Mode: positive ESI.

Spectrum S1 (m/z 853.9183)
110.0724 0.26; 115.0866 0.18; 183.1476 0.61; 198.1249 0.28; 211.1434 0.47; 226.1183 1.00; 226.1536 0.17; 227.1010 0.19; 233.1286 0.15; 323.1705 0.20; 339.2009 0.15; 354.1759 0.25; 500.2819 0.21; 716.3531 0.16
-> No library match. No confident formula. Low-mass fragments fit 115.0866 C5H11N2O+. RT 5.0 min.

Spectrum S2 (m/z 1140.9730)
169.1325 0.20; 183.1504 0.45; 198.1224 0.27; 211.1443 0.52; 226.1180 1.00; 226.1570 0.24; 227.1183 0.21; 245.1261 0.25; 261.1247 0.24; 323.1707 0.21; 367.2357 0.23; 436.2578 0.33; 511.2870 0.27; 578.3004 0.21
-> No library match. No confident formula. RT 5.0 min.

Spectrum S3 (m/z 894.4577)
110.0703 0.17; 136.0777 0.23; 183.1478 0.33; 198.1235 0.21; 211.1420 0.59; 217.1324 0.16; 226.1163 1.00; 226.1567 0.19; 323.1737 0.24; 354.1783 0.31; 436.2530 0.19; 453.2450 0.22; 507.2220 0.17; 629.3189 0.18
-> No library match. No confident formula. RT 5.0 min.

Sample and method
Organism or sample type: Homo sapiens
MS platform: maXis
Sample metadata: material: breast milk; method: positive ESI, C18 RP-UPLC, maXis Impact, 5 uL injection; extract: methanol-water (4:1); clinical group: healthy
